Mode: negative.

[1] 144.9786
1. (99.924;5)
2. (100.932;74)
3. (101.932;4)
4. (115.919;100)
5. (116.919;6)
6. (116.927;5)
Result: Reads as inorganic or metal-containing ion. (p = 0.80) The spectrum may be mixed. Eluted at 5.0 min. Collision energy 21.5.

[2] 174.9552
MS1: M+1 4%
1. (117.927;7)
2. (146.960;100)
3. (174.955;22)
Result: Reads as inorganic or metal-containing ion. (p = 0.80). Eluted at 5.0 min. Collision energy 21.5.

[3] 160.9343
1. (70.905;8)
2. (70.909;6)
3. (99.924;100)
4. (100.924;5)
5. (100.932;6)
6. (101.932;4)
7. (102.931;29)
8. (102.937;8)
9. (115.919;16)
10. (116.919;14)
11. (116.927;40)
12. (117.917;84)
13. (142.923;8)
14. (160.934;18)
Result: Reads as inorganic or metal-containing ion. (p = 0.80) The spectrum may be mixed. Eluted at 5.0 min. Collision energy 21.5.

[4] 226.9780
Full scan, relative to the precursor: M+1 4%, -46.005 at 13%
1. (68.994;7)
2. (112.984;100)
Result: Reads as inorganic or metal-containing ion. (p = 0.65). Eluted at 5.0 min. Collision energy 21.5.

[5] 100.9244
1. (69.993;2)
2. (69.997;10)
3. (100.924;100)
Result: Reads as inorganic or metal-containing ion. A better scan would help confirm this. (p = 0.78) The spectrum may be mixed. Eluted at 5.1 min. Collision energy 21.5.

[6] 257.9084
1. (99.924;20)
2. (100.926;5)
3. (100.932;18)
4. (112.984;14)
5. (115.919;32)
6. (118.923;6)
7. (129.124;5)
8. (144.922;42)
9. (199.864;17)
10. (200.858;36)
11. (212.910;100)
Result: Reads as inorganic or metal-containing ion. (p = 0.80). Eluted at 5.1 min. Collision energy 21.5.

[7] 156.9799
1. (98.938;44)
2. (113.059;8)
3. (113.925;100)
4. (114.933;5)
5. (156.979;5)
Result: Reads as inorganic or metal-containing ion. (p = 0.80). Eluted at 5.1 min. Collision energy 21.5.

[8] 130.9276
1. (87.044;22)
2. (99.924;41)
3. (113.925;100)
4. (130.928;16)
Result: Reads as inorganic or metal-containing ion. (p = 0.80). Eluted at 5.1 min. Collision energy 21.5.

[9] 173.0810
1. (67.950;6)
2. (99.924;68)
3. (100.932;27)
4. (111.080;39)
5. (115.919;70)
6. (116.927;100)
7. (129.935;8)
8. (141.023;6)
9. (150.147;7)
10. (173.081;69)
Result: Reads as inorganic or metal-containing ion. (p = 0.80). Eluted at 5.1 min. Collision energy 21.5.

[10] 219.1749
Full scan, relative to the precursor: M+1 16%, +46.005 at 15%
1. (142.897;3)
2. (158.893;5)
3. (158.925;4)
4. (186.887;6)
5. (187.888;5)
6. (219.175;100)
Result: Tentative composition C15H23O-. A better scan would help confirm this. Eluted at 5.1 min. Collision energy 21.5.

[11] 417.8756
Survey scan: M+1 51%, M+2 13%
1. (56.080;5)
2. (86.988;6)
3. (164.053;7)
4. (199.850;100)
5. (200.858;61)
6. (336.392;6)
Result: Reads as inorganic or metal-containing ion. (p = 0.65). Eluted at 5.1 min. Collision energy 21.5.

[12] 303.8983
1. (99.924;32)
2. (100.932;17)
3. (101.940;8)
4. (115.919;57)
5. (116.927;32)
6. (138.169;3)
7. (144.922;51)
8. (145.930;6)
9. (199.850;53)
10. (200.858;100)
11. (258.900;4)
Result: Reads as inorganic or metal-containing ion. (p = 0.80). Eluted at 5.1 min. Collision energy 21.5.

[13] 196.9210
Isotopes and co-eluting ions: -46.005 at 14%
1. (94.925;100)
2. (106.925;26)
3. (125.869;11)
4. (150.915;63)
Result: Reads as inorganic or metal-containing ion. A better scan would help confirm this. (p = 0.78). Eluted at 5.1 min. Collision energy 21.5.

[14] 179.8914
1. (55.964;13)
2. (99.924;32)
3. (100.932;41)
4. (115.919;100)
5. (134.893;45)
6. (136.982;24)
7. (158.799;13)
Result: Reads as inorganic or metal-containing ion. (p = 0.80). Eluted at 5.1 min. Collision energy 21.5.

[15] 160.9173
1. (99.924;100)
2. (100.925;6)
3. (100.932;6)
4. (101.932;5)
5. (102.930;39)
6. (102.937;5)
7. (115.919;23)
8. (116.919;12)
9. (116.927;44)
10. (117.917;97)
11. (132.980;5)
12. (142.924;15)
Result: Reads as inorganic or metal-containing ion. (p = 0.80) The spectrum may be mixed. Eluted at 5.1 min. Collision energy 21.5.

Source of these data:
Organism or sample type: Solanum lycopersicum
Mass spectrometer: Thermo Q Exactive Plus Orbitrap
Preparation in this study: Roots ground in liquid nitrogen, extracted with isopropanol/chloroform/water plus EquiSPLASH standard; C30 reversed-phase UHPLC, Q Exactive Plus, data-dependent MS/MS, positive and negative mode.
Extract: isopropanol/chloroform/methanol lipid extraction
Method: C30 reversed phase, negative mode
Strain: Moneymaker
Treatment: control (no waterlogging)
Material: roots
Title: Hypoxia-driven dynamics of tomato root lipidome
